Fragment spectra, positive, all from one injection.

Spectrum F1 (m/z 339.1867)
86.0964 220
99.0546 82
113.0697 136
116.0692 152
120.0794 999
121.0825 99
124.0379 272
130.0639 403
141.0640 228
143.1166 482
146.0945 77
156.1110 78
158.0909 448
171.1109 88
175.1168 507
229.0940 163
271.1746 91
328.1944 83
Small ions: 116.0692 C5H10NO2+, 86.0964 C5H12N+. Eluted at 3.4 min.

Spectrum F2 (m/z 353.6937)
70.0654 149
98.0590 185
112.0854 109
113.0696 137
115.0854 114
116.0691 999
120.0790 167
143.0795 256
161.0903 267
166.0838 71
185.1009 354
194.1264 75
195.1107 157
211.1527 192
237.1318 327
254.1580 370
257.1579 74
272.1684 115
Small ions: 116.0691 C5H10NO2+, 115.0854 C5H11N2O+, 70.0654 C4H8N+. Eluted at 3.4 min.

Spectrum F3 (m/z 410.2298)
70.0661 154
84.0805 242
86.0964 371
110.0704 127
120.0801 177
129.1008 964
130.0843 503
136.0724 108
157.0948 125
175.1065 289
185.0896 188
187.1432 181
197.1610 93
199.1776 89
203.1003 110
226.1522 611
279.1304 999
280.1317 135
Small ions: 86.0964 C5H12N+, 84.0805 C5H10N+, 70.0661 C4H8N+. Eluted at 3.4 min.

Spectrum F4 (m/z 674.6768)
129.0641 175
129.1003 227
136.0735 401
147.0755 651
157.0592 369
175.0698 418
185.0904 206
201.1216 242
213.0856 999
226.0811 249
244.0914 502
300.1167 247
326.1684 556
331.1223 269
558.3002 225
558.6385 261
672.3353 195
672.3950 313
Unassigned. Eluted at 3.5 min.

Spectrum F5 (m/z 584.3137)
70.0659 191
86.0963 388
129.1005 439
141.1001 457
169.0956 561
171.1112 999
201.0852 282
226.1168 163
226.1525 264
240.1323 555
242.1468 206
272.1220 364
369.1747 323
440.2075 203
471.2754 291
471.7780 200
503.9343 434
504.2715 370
Small ions: 86.0963 C5H12N+, 70.0659 C4H8N+. Eluted at 3.4 min.

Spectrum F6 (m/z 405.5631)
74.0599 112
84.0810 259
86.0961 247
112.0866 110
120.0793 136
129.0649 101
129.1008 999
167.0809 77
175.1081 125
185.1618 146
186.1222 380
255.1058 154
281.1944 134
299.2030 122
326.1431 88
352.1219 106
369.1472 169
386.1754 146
Small ions: 86.0961 C5H12N+, 84.0810 C5H10N+, 74.0599 C3H8NO+. Eluted at 3.4 min.

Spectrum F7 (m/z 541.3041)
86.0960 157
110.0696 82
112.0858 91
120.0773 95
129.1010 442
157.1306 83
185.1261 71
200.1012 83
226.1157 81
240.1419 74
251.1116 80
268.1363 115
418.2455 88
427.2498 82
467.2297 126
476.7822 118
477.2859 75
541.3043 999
Neutral losses: CH2O2 + H2O to 477.2859. Small ions: 86.0960 C5H12N+. Eluted at 3.4 min.

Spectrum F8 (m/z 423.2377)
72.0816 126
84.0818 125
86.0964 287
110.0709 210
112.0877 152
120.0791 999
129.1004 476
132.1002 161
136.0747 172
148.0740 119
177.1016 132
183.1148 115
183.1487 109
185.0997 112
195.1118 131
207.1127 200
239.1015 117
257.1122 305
Small ions: 86.0964 C5H12N+, 84.0818 C5H10N+, 72.0816 C4H10N+. Eluted at 3.5 min.

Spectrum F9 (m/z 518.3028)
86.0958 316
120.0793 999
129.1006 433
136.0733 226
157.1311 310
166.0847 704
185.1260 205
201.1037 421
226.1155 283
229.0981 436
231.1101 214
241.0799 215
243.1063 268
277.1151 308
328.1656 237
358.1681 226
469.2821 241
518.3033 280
Small ions: 86.0958 C5H12N+. Eluted at 3.4 min.

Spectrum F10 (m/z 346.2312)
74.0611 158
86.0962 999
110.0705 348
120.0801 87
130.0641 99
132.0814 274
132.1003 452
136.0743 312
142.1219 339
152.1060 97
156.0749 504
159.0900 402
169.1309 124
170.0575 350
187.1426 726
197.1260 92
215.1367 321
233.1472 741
[M+H]+ of C16H31N3O5; a weak lead is Thr-Leu-Ile, CCC(C)C(NC(=O)C(CC(C)C)NC(=O)C(N)C(C)O)C(=O)O or something close to it. Estimated probability 0.52. Eluted at 3.6 min.
Assigned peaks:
74.0611 = C3H8NO+
86.0962 = C5H12N+
110.0705 = C5H8N3+
130.0641 = C9H8N+
132.0814 = C9H10N+
132.1003 = C6H14NO2+
136.0743 = C8H10NO+
142.1219 = C8H16NO+
152.1060 = C9H14NO+
156.0749 = C6H10N3O2+
159.0900 = C10H11N2+
187.1426 = C9H19N2O2+
197.1260 = C10H17N2O2+
215.1367 = C10H19N2O3+
233.1472 = C10H21N2O4+

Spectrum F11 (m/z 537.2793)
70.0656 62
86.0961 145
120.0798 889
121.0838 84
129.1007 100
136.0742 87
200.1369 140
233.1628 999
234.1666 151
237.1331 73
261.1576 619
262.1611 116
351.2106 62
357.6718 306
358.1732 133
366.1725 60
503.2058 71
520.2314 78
Small ions: 86.0961 C5H12N+, 70.0656 C4H8N+. Eluted at 3.5 min.

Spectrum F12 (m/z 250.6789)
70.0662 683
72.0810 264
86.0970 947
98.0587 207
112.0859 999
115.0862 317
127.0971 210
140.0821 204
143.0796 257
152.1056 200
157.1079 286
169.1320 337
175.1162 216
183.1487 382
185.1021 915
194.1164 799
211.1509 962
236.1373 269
Unknown. Eluted at 3.5 min.

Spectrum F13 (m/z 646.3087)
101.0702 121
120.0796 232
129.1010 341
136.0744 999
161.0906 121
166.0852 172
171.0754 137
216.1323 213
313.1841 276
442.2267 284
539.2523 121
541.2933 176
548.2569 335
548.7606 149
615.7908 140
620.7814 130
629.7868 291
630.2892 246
Small ions: 101.0702 C4H9N2O+. Eluted at 3.5 min.

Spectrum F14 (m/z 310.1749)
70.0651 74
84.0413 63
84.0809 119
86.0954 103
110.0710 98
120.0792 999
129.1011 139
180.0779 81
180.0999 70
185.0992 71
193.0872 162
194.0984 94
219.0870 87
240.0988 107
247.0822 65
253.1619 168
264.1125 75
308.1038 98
Tentative formulas, best first: C15H24N3O4+ (score 0.12, explains 73%). Small ions: 86.0954 C5H12N+, 84.0809 C5H10N+, 70.0651 C4H8N+. Eluted at 3.4 min.

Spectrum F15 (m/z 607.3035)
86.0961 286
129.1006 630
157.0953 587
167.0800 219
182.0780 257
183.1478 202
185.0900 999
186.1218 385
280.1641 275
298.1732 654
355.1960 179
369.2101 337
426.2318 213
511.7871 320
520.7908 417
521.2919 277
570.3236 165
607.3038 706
Ion C26H44N6NaO9+, likely [M+Na]+ of C26H44N6O9; structure open. Another ion of the same compound would help confirm this. Estimated probability 0.87. Eluted at 3.4 min.
Assigned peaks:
86.0961 = C5H12N+
607.3038 = C26H44N6NaO9+ precursor

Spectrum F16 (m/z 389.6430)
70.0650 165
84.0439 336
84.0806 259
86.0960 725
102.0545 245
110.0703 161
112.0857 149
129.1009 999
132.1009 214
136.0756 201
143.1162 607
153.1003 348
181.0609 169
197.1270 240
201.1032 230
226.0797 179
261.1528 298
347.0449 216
Small ions: 102.0545 C4H8NO2+, 86.0960 C5H12N+, 84.0806 C5H10N+, 70.0650 C4H8N+. Eluted at 3.5 min.

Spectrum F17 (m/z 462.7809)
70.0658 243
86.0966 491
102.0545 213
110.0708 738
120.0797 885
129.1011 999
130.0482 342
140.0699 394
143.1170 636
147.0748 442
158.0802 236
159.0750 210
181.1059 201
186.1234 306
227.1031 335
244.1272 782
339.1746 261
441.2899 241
Small ions: 147.0748 C5H11N2O3+, 102.0545 C4H8NO2+, 86.0966 C5H12N+, 70.0658 C4H8N+. Eluted at 3.5 min.

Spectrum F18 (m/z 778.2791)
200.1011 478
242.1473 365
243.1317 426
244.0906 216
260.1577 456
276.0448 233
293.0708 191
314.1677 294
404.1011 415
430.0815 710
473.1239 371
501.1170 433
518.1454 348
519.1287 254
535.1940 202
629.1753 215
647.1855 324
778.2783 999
No annotation. Eluted at 3.5 min.

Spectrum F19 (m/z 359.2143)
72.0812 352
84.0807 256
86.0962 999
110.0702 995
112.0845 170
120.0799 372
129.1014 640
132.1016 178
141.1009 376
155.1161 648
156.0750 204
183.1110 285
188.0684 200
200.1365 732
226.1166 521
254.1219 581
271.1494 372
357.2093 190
Small ions: 86.0962 C5H12N+, 84.0807 C5H10N+, 72.0812 C4H10N+. Eluted at 3.4 min.

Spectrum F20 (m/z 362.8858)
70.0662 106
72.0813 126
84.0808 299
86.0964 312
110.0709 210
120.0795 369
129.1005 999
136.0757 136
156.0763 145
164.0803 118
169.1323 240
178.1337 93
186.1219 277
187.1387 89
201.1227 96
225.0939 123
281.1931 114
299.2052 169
Small ions: 86.0964 C5H12N+, 84.0808 C5H10N+, 72.0813 C4H10N+, 70.0662 C4H8N+. Eluted at 3.4 min.

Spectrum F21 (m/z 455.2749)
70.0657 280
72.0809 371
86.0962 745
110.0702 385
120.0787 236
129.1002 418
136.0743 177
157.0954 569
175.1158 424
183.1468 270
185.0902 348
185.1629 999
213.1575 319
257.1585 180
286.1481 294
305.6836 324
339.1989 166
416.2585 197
Small ions: 86.0962 C5H12N+, 72.0809 C4H10N+, 70.0657 C4H8N+. Eluted at 3.4 min.

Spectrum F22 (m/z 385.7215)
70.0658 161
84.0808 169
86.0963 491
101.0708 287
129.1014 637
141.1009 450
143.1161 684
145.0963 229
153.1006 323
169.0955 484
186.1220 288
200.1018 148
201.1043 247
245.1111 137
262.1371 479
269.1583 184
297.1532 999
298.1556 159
Small ions: 101.0708 C4H9N2O+, 86.0963 C5H12N+, 84.0808 C5H10N+, 70.0658 C4H8N+. Eluted at 3.6 min.

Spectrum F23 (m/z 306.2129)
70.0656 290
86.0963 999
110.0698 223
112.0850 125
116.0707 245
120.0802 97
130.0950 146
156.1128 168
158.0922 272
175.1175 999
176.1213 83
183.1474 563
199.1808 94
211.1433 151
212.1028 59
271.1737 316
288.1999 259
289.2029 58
Neutral losses: H2O + NH3 to 271.1737. Small ions: 116.0707 C5H10NO2+, 86.0963 C5H12N+, 70.0656 C4H8N+. Eluted at 3.5 min.

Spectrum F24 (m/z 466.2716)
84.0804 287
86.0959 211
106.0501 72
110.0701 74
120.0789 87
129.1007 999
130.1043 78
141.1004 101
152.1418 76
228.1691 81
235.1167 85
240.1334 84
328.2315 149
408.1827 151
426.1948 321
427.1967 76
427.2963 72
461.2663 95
Small ions: 86.0959 C5H12N+, 84.0804 C5H10N+. Eluted at 3.4 min.

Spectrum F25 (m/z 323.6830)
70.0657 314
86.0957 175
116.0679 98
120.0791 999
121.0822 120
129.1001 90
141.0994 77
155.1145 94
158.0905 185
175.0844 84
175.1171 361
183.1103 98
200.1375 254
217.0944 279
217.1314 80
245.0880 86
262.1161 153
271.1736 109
Small ions: 86.0957 C5H12N+, 70.0657 C4H8N+. Eluted at 3.3 min.

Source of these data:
Source given for the study: food metagenome
Instrument: maXis
Preparation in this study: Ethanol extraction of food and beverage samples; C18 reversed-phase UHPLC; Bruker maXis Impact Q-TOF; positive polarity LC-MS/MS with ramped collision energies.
Extract: ethanol
Method: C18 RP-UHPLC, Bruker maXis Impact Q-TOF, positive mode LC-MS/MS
Material: food and beverage
Study: Global Foodomics dataset 3500
Tags: food
